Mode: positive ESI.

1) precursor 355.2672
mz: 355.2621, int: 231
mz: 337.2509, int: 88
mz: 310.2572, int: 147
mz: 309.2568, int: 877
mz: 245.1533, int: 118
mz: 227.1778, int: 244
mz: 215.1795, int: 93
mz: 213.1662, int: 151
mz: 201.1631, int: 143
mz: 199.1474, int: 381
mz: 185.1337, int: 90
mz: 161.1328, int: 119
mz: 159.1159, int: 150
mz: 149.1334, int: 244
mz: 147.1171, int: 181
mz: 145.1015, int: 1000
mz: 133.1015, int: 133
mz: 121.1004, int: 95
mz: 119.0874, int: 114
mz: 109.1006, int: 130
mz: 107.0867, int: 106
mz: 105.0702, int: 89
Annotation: [M+H-2H2O]+ of C24H38O4; a weak lead is 12-Ketolithocholic acid, CC(CCC(=O)O)C1CCC2C3CCC4CC(O)CCC4(C)C3CC(=O)C12C or something close to it. Likely class: Steroids and steroid derivatives. Estimated probability 0.66. RT = 327 s.
Ranked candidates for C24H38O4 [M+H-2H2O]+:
- 12-Ketolithocholic acid, CC(CCC(=O)O)C1CCC2C3CCC4CC(O)CCC4(C)C3CC(=O)C12C (0.40)
- not listed (0.60)
Peak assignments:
- 355.2621 = C24H35O2+ (precursor)
- 309.2568 = C23H33+
- 245.1533 = C16H21O2+
- 215.1795 = C16H23+
- 185.1337 = C14H17+
- 161.1328 = C12H17+
- 149.1334 = C11H17+
- 147.1171 = C11H15+
- 145.1015 = C11H13+
- 133.1015 = C10H13+
- 109.1006 = C8H13+
- 107.0867 = C8H11+
- 105.0702 = C8H9+

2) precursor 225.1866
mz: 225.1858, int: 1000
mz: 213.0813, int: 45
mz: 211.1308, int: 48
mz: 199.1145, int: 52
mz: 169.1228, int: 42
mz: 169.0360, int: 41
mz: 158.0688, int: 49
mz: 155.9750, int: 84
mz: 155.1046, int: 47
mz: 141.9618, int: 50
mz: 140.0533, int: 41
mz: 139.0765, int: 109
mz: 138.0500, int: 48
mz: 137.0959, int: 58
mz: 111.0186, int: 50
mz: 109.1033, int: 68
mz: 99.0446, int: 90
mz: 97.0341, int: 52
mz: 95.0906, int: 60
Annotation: The ion is C14H25O2+. RT = 330 s

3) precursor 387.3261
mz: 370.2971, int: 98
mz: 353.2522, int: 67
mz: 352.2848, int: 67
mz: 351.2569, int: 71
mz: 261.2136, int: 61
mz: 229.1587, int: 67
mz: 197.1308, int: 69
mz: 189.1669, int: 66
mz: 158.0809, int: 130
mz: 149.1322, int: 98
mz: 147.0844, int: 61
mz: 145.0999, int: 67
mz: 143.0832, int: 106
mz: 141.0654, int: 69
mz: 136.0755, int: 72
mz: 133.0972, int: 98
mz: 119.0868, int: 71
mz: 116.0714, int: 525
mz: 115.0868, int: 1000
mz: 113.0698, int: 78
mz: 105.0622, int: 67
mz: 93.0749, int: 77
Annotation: [M+H]+ of C21H42N2O4; a weak lead is 3-hydroxyhexadecanoyl ornithine, CCCCCCCCCCCCCC(O)CC(=O)NC(CCCN)C(=O)O or something close to it. Estimated probability 0.58. RT = 332 s.
Peak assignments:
- 370.2971 = C21H40NO4+
- 352.2848 = C21H38NO3+
- 158.0809 = C7H12NO3+
- 149.1322 = C11H17+
- 141.0654 = C6H9N2O2+
- 136.0755 = C8H10NO+
- 133.0972 = C5H13N2O2+
- 116.0714 = C5H10NO2+
- 115.0868 = C5H11N2O+

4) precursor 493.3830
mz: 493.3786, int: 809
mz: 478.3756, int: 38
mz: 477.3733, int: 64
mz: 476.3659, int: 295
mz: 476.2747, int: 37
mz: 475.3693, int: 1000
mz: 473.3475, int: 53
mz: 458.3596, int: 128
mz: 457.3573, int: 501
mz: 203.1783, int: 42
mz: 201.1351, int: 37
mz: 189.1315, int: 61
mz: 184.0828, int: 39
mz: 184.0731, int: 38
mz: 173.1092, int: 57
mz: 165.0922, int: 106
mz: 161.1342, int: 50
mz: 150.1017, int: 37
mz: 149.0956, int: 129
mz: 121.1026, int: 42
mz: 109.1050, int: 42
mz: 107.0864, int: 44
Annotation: Ion formula probably C32H49N2O2+. A better scan would help confirm this. Estimated probability 0.74. RT = 332 s.
Peak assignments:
- 493.3786 = C32H49N2O2+ (precursor)
- 475.3693 = C32H47N2O+
- 457.3573 = C32H45N2+
- 165.0922 = C10H13O2+
- 149.0956 = C10H13O+
- 107.0864 = C8H11+

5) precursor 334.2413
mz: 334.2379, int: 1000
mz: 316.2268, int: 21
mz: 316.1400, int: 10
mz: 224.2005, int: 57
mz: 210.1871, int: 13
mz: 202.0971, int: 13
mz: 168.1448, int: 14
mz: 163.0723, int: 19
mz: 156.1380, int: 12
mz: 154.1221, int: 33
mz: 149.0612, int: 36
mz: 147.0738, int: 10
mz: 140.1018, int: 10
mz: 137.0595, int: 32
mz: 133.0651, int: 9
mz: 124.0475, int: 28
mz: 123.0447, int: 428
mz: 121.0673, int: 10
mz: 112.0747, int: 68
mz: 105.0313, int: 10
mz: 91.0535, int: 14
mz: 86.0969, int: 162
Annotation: The ion is C20H32NO3+. A better scan would help confirm this. Estimated probability 0.93. RT = 333 s.
Peak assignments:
- 334.2379 = C20H32NO3+ (precursor)
- 316.2268 = C20H30NO2+
- 224.2005 = C14H26NO+
- 154.1221 = C9H16NO+
- 137.0595 = C8H9O2+
- 123.0447 = C7H7O2+
- 86.0969 = C5H12N+

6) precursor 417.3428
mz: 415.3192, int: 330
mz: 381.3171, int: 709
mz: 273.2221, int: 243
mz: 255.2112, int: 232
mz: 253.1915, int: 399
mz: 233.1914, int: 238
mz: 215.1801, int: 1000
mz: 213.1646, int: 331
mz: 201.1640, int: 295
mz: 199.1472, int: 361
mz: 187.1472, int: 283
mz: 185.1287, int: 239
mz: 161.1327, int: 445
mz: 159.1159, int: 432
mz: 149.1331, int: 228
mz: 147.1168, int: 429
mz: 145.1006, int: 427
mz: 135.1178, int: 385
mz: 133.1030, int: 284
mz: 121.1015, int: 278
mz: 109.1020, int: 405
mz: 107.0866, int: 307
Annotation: Likely 5beta-cholestane-3alpha,7alpha,12alpha,24,26-pentol, CC(CO)C(O)CCC(C)C1CCC2C3C(O)CC4CC(O)CCC4(C)C3CC(O)C12C or a close isomer (C27H48O5, [M+H-2H2O]+). Estimated probability 0.72. RT = 333 s.
Peak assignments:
- 381.3171 = C27H41O+
- 273.2221 = C19H29O+
- 255.2112 = C19H27+
- 233.1914 = C16H25O+
- 215.1801 = C16H23+
- 213.1646 = C16H21+
- 201.1640 = C15H21+
- 161.1327 = C12H17+
- 149.1331 = C11H17+
- 147.1168 = C11H15+
- 145.1006 = C11H13+
- 135.1178 = C10H15+
- 121.1015 = C9H13+
- 109.1020 = C8H13+
- 107.0866 = C8H11+

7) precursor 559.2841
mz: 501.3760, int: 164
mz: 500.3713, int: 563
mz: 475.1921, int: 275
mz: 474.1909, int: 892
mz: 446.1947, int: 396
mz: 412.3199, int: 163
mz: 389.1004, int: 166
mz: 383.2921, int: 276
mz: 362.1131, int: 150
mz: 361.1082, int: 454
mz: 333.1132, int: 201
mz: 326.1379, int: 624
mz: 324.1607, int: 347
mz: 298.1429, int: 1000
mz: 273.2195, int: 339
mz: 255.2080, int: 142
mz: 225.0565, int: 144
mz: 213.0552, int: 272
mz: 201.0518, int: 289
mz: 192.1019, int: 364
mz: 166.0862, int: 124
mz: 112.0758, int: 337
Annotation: Ion formula probably C33H39N2O6+. Estimated probability 0.67. RT = 336 s.
Ranked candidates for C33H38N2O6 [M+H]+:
- O=C(C1C=CC(c2ccc3c(c2)OCO3)C(C(=O)N2CCCCC2)C1Cc1ccc2c(c1)OCO2)N1CCCCC1 (in silico) (0.07)
- O=C(C1C=CC(c2ccc3c(c2)OCO3)C(Cc2ccc3c(c2)OCO3)C1C(=O)N1CCCCC1)N1CCCCC1 (in silico) (0.03)
- not listed (0.90)
Peak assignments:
- 474.1909 = C28H28NO6+
- 361.1082 = C22H17O5+
- 333.1132 = C21H17O4+
- 326.1379 = C19H20NO4+
- 324.1607 = C20H22NO3+
- 298.1429 = C15H22O6+•
- 255.2080 = C14H27N2O2+
- 213.0552 = C13H9O3+
- 201.0518 = C7H9N2O5+
- 192.1019 = C11H14NO2+
- 166.0862 = C9H12NO2+
- 112.0758 = C6H10NO+

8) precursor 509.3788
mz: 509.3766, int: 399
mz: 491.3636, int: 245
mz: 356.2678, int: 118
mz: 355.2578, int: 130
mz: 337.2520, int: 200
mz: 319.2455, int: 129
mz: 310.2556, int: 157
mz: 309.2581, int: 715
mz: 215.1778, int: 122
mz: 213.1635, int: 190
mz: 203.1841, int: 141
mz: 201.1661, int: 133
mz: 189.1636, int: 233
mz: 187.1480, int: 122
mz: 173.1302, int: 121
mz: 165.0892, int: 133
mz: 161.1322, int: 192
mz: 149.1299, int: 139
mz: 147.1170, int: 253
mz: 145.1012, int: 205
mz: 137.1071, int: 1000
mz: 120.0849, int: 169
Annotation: Ion formula probably C32H49N2O3+. Estimated probability 0.53. RT = 336 s.
Peak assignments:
- 509.3766 = C32H49N2O3+ (precursor)
- 491.3636 = C32H47N2O2+
- 337.2520 = C24H33O+
- 309.2581 = C23H33+
- 213.1635 = C16H21+
- 189.1636 = C14H21+
- 187.1480 = C14H19+
- 161.1322 = C12H17+
- 147.1170 = C11H15+
- 145.1012 = C11H13+
- 137.1071 = C8H13N2+

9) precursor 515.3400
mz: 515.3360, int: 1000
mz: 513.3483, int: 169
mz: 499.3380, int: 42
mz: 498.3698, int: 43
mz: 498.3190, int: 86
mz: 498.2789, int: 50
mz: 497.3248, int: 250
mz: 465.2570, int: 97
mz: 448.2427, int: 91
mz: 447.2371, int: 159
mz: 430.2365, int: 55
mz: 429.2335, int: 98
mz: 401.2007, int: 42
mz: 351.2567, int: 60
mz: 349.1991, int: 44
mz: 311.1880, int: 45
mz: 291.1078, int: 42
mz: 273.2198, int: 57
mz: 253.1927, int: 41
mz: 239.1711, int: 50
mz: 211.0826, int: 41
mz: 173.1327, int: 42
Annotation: Ion formula probably C29H48NaO6+. A better scan would help confirm this. RT = 340 s

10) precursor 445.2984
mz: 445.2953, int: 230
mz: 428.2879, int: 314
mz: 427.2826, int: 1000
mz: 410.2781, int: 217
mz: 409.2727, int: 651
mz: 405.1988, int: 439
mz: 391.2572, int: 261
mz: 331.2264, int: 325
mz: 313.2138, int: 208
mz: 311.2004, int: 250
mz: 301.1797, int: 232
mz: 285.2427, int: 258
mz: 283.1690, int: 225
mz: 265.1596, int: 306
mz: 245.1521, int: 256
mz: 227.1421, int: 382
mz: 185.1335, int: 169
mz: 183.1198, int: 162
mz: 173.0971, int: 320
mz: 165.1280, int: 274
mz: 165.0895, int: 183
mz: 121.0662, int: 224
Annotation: The ion is C27H41O5+. A better scan would help confirm this. RT = 344 s

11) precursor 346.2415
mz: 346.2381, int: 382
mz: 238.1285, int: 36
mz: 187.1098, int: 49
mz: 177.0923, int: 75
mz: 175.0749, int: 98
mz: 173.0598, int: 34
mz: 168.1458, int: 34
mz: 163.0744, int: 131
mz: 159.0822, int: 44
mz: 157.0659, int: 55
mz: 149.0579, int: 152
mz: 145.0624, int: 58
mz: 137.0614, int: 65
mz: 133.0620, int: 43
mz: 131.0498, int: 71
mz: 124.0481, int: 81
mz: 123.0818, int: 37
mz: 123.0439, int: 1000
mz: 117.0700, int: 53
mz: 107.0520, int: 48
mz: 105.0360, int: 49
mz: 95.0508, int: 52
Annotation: Ion formula probably C21H32NO3+. A better scan would help confirm this. Estimated probability 0.86. RT = 347 s.
Peak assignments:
- 346.2381 = C21H32NO3+ (precursor)
- 177.0923 = C11H13O2+
- 175.0749 = C11H11O2+
- 157.0659 = C11H9O+
- 131.0498 = C9H7O+
- 123.0439 = C7H7O2+
- 117.0700 = C9H9+

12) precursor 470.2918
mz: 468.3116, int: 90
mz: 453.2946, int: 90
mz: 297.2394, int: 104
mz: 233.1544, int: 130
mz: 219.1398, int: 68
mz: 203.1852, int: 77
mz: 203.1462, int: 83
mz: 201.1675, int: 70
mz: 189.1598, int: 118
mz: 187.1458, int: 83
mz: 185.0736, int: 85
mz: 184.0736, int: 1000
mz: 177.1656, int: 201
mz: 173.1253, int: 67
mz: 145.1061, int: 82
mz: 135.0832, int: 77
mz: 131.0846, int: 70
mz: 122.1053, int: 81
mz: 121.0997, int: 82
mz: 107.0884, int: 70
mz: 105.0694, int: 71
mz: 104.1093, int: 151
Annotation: Ion formula probably C21H45NO8P+. Estimated probability 0.80. RT = 349 s.
Peak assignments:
- 233.1544 = C15H21O2+
- 184.0736 = C5H15NO4P+
- 105.0694 = C8H9+

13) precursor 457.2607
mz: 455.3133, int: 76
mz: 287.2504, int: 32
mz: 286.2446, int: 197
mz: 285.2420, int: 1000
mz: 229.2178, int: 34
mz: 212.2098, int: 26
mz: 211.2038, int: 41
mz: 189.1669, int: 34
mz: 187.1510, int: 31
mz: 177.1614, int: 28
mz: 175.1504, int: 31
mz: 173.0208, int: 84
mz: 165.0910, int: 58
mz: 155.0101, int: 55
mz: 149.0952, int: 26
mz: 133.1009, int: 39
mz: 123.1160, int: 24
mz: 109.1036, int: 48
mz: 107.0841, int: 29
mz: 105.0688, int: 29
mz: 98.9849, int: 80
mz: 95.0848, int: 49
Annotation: A weak lead: LPG 14:0, C20H41O9P, [M+H]+. Estimated probability 0.65. RT = 350 s.
Peak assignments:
- 285.2420 = C17H33O3+
- 173.0208 = C3H10O6P+
- 165.0910 = C10H13O2+
- 155.0101 = C3H8O5P+
- 98.9849 = H4O4P+
- 95.0848 = C7H11+

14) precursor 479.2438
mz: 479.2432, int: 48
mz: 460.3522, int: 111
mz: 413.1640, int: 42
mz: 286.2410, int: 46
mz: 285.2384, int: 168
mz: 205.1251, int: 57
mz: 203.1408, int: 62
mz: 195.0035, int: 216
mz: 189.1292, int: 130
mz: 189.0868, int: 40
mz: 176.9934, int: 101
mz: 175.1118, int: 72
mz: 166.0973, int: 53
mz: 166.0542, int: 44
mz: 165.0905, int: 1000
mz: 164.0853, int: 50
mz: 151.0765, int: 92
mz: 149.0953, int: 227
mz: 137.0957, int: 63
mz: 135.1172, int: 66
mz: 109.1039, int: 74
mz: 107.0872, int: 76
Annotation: A weak lead: LPG 14:0, C20H41O9P, [M+Na]+. This ion alone may not settle the call. Estimated probability 0.53. RT = 350 s.
Peak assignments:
- 479.2432 = C20H41NaO9P+ (precursor)
- 195.0035 = C3H9NaO6P+
- 176.9934 = C3H7NaO5P+
- 175.1118 = C12H15O+
- 165.0905 = C10H13O2+
- 151.0765 = C9H11O2+
- 137.0957 = C9H13O+
- 135.1172 = C10H15+

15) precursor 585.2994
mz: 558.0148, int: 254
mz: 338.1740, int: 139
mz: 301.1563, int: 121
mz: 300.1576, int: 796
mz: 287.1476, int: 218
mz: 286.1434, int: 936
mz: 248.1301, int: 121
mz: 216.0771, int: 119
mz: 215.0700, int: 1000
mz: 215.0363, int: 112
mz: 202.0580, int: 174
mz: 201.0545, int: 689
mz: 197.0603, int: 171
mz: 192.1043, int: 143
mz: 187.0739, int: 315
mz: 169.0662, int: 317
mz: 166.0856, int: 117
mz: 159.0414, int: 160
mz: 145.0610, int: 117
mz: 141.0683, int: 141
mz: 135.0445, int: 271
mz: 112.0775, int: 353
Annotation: Likely formula C35H40N2O6 ([M+H]+, ion C35H41N2O6+). Estimated probability 0.83. RT = 353 s.
Peak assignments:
- 338.1740 = C18H26O6+•
- 301.1563 = C17H21N2O3+
- 300.1576 = C15H24O6+•
- 286.1434 = C17H20NO3+
- 215.0700 = C13H11O3+
- 201.0545 = C12H9O3+
- 197.0603 = C13H9O2+
- 145.0610 = C5H9N2O3+
- 135.0445 = C8H7O2+

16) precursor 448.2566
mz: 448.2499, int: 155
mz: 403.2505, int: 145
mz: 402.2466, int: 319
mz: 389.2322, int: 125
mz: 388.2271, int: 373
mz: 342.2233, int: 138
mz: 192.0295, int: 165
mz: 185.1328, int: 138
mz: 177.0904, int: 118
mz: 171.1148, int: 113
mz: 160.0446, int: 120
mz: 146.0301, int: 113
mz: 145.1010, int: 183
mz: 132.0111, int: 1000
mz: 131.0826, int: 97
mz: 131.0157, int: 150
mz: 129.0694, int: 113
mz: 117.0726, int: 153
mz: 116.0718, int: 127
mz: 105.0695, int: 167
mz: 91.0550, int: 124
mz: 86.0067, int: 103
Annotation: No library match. No confident formula. Precursor loses CH2O2 to 402.2466. By mass alone: 145.1010 C11H13+, 129.0694 C10H9+, 105.0695 C8H9+, 91.0550 C7H7+. RT = 355 s

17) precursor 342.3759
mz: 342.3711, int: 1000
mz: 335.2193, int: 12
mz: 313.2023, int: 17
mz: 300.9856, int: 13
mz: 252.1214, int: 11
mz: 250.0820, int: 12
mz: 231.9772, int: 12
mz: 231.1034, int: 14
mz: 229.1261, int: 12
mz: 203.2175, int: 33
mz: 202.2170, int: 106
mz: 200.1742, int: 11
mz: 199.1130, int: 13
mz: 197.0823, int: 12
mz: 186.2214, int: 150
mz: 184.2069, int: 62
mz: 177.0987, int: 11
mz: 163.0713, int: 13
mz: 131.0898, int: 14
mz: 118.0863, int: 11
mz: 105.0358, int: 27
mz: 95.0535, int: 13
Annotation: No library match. Formula candidates: C22H48NO+ 0.33. By mass alone: 118.0863 C5H12NO2+. RT = 357 s

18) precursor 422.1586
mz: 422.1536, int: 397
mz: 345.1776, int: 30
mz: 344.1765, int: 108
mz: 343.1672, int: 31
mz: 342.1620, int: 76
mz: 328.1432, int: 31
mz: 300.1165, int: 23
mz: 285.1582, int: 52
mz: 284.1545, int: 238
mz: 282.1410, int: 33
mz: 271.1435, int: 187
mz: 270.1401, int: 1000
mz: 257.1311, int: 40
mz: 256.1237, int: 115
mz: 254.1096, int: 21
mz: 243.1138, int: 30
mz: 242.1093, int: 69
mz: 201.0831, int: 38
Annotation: [M+H]+ of C20H24FN3O4S; a weak lead is CC(C)c1nc(N(C)S(C)(=O)=O)nc(-c2ccc(F)cc2)c1C=CC1OCCO1 or something close to it. Estimated probability 0.52. RT = 358 s.
Peak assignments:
- 422.1536 = C20H25FN3O4S+ (precursor)
- 344.1765 = C19H23FN3O2+
- 342.1620 = C19H21FN3O2+
- 270.1401 = C16H17FN3+
- 256.1237 = C12H20N2O2S+•
- 242.1093 = C14H13FN3+

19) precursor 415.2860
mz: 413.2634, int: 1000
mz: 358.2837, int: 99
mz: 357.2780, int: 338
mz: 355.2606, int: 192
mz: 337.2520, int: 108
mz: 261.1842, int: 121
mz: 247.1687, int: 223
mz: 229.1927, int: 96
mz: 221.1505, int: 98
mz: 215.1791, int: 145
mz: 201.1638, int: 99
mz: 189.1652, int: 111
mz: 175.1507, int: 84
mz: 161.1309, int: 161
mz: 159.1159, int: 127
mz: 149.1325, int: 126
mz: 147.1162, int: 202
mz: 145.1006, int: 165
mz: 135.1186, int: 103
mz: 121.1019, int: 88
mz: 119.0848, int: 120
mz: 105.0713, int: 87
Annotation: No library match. No confident formula. Precursor loses C2H4O2 to 355.2606. By mass alone: 149.1325 C11H17+, 121.1019 C9H13+. RT = 366 s

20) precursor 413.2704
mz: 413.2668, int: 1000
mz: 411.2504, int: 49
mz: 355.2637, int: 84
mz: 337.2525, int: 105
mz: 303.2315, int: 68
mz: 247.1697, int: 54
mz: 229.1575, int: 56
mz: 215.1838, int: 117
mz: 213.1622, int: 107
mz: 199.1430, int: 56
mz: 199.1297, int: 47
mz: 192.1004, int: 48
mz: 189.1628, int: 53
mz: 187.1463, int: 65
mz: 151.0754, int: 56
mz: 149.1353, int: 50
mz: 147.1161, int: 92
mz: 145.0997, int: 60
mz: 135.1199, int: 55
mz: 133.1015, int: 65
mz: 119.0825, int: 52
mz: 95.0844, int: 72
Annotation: The ion is C24H38NaO4+. RT = 369 s

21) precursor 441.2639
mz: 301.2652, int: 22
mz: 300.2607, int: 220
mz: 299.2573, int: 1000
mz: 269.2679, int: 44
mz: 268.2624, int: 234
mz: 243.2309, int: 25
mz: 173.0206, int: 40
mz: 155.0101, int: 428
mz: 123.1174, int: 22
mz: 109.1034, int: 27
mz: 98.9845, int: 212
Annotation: A weak lead: LPG O-14:1, C20H41O8P, [M+H]+. A better scan would help confirm this. Estimated probability 0.59. RT = 372 s.
Peak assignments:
- 299.2573 = C18H35O3+
- 155.0101 = C3H8O5P+
- 98.9845 = H4O4P+

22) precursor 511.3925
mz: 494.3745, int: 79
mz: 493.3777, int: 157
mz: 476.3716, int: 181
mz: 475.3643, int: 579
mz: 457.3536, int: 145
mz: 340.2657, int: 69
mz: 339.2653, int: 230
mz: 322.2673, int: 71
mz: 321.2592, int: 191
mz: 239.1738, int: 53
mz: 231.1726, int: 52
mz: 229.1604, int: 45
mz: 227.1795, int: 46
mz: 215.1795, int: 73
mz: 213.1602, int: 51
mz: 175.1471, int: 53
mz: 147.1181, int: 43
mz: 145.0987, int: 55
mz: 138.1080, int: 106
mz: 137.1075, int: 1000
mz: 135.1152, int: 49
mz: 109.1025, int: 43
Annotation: [M+H]+ of C32H50N2O3; a weak lead is CC(CCC(=O)NCCNc1ccccc1)C1CCC2C3CCC4CC(O)CCC4(C)C3CC(O)C12C or something close to it. Estimated probability 0.51. RT = 372 s.
Peak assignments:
- 493.3777 = C32H49N2O2+
- 339.2653 = C19H35N2O3+
- 321.2592 = C24H33+
- 227.1795 = C17H23+
- 215.1795 = C16H23+
- 213.1602 = C11H21N2O2+
- 147.1181 = C11H15+
- 137.1075 = C8H13N2+

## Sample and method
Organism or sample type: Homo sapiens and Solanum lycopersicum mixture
MS platform: maXis
Extract: 70/30 methanol/water, SPE Oasis HLB
Material: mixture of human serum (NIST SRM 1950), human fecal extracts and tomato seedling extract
Serum percent: 0
Data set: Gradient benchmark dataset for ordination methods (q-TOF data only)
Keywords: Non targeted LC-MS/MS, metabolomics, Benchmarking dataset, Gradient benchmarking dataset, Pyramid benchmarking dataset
